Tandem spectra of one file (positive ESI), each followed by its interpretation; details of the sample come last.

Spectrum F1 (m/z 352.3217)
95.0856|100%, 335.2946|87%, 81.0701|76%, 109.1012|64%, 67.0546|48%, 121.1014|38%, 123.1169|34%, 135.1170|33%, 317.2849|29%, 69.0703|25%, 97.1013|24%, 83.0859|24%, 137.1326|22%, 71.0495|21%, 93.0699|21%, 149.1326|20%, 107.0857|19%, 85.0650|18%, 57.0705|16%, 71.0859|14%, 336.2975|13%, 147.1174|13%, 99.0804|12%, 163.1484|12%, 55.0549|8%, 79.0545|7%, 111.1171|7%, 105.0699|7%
Likely formula C22H38O2 ([M+NH4]+, ion C22H42NO2+). RT = 10.7 min

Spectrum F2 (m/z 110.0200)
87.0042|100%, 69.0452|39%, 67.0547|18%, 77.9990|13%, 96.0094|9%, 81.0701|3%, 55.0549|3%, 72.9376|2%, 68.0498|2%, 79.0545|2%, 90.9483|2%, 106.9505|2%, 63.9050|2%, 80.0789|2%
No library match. No confident formula. RT = 10.7 min

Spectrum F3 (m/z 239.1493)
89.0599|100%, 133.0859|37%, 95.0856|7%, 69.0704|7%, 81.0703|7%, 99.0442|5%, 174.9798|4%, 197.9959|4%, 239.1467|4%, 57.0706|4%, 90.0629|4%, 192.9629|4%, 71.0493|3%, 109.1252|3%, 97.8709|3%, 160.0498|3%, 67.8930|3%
Assigned ions: 133.0859 C6H13O3+, 95.0856 C7H11+, 89.0599 C4H9O2+, 69.0704 C5H9+. [M+H]+ of C10H22O6; probably pentaethylene glycol, OCCOCCOCCOCCOCCO or a near isomer. Likely class: Organooxygen compounds. RT = 10.7 min.
Chance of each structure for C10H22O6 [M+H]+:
pentaethylene glycol, OCCOCCOCCOCCOCCO: 44%
something else: 56%

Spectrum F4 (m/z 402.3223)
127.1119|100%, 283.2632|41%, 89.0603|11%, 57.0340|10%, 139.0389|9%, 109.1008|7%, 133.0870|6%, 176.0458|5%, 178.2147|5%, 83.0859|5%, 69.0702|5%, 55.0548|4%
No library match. Candidate ion formulas, none certain: C22H44NO5+, score 0.73. Assuming C22H44NO5+: assigned ions: 283.2632 C18H35O2+, 127.1119 C8H15O+, 57.0340 C3H5O+. RT = 10.7 min

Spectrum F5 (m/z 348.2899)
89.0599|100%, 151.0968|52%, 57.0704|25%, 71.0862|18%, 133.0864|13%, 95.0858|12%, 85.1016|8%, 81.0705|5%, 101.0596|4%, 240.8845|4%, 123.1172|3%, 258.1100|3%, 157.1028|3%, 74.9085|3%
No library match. No confident formula. Low-mass fragments fit 89.0599 C4H9O2+, 71.0862 C5H11+, 57.0704 C4H9+. Possible markers: 89.0599 (polyethylene glycol unit). RT = 10.7 min

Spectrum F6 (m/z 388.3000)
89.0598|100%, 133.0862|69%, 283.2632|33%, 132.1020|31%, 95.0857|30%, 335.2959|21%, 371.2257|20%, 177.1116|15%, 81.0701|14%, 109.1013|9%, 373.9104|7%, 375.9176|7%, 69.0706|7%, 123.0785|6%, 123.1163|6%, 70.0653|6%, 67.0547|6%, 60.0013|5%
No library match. No confident formula. Low-mass fragments fit 133.0862 C6H13O3+, 132.1020 C6H14NO2+, 89.0598 C4H9O2+. Possible markers: 133.0862 (polyethylene glycol unit), 89.0598 (polyethylene glycol unit). RT = 10.8 min

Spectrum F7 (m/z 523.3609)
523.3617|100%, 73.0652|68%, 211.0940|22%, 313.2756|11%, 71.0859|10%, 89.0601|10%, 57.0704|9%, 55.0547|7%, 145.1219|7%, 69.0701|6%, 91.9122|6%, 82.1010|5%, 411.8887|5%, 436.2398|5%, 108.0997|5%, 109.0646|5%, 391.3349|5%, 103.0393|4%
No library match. Candidate ion formulas, none certain: C28H52NaO7+, score 0.51. The first would be C28H52O7 as [M+Na]+. Low-mass fragments fit 89.0601 C4H9O2+, 73.0652 C4H9O+, 71.0859 C5H11+. RT = 10.8 min

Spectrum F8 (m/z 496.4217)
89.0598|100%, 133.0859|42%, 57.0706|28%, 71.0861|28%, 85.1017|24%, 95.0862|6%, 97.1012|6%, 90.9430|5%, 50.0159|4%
Fragments: 97.1012 C7H13+, 95.0862 C7H11+, 85.1017 C6H13+, 71.0861 C5H11+, 57.0706 C4H9+. [M+NH4]+ of C26H54O7; a weak lead is 3,6,9,12,15,18-Hexaoxadotriacontan-1-ol, CCCCCCCCCCCCCCOCCOCCOCCOCCOCCOCCO or something close to it. RT = 10.8 min.
Chance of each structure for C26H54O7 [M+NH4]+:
3,6,9,12,15,18-Hexaoxadotriacontan-1-ol, CCCCCCCCCCCCCCOCCOCCOCCOCCOCCOCCO: 42%
something else: 58%

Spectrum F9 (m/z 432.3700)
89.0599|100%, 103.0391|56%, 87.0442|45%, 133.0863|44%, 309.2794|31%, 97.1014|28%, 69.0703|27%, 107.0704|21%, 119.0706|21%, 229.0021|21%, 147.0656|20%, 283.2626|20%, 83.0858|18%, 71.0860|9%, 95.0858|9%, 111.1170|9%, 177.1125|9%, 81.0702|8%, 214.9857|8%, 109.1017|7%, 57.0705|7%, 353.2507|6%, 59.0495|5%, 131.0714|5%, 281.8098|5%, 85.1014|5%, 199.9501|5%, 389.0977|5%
Peaks explained: 103.0391 C4H7O3+, 87.0442 C4H7O2+. Likely formula C24H46O5 ([M+NH4]+, ion C24H50NO5+). RT = 10.8 min

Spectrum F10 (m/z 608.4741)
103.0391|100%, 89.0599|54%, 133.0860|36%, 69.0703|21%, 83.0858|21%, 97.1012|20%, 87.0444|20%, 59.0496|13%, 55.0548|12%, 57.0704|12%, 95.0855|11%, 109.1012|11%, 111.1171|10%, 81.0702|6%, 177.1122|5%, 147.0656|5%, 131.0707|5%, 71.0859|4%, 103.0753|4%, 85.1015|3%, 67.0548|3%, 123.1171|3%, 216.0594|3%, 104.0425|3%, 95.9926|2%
Fragments: 103.0391 C4H7O3+, 97.1012 C7H13+, 83.0858 C6H11+, 69.0703 C5H9+. Best ion formula, uncertain: C32H66NO9+. RT = 10.9 min.
Chance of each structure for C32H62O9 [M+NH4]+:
CCCCCCCCC=CCCCCCCCCOCCOCCOCCOCCOCCOCCOCC(=O)O (in silico): 21%
something else: 79%

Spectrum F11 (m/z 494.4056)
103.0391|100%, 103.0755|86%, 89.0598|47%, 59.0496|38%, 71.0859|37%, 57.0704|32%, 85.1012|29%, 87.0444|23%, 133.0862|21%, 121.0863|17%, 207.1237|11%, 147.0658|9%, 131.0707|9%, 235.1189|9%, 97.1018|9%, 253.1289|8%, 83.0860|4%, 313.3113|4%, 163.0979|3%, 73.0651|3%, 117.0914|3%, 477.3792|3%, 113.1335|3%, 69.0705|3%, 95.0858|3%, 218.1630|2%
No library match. Candidate ion formulas, none certain: C26H56NO7+, score 0.88. The first would be C26H52O7 as [M+NH4]+. Assuming C26H56NO7+: peaks explained: 103.0755 C5H11O2+, 103.0391 C4H7O3+, 71.0859 C5H11+, 59.0496 C3H7O+. RT = 10.9 min

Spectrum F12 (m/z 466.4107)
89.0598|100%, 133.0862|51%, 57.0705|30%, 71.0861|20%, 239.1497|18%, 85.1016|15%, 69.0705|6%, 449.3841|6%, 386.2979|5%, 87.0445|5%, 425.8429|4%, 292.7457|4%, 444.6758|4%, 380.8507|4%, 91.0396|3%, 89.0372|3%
Fragments: 239.1497 C10H23O6+, 71.0861 C5H11+, 57.0705 C4H9+. [M+NH4]+ of C25H52O6; a weak lead is CCCCCCCCCCCCCCCOCCOCCOCCOCCOCCO or something close to it. Likely class: Organooxygen compounds. RT = 10.9 min.
Chance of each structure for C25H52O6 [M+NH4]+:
CCCCCCCCCCCCCCCOCCOCCOCCOCCOCCO: 54%
something else: 46%

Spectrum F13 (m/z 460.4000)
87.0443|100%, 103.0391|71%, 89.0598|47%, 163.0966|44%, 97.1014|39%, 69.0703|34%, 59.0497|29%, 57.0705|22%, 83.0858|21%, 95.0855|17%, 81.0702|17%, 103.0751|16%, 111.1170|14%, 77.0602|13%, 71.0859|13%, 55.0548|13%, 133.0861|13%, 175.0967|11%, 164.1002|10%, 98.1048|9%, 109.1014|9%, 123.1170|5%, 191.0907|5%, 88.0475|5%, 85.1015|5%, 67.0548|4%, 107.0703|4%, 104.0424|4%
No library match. No confident formula. Low-mass fragments fit 103.0391 C4H7O3+, 89.0598 C4H9O2+, 87.0443 C4H7O2+. Possible markers: 89.0598 (polyethylene glycol unit). RT = 10.9 min

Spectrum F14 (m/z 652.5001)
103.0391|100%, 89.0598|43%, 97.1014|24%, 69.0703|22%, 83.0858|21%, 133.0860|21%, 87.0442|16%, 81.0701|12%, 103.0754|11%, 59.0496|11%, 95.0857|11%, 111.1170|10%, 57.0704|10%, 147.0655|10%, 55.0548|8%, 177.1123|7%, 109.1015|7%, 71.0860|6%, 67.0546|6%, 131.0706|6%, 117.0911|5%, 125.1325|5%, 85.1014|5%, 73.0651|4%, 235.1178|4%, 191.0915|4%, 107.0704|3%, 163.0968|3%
Fragment formulas: 103.0391 C4H7O3+, 97.1014 C7H13+, 69.0703 C5H9+. Likely formula C34H66O10 ([M+NH4]+, ion C34H70NO10+). RT = 10.9 min.
Chance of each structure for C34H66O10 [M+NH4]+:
CCCCCCCCC=CCCCCCCCCOCCOCCOCCOCCOCCOCCOCCOCC(=O)O (in silico): 21%
something else: 79%

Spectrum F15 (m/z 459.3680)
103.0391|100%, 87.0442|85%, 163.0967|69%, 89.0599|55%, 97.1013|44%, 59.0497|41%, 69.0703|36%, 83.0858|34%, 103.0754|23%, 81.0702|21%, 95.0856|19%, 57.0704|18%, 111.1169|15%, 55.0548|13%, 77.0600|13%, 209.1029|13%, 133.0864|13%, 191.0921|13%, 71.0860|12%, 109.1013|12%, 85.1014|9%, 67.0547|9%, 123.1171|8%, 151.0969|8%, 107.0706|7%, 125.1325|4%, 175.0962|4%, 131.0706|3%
Best ion formula, uncertain: C26H51O6+. RT = 10.9 min

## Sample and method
Mass spectrometer: Q Exactive
Run type: blank
Project: ONR Primary - Rat - fecal
Repository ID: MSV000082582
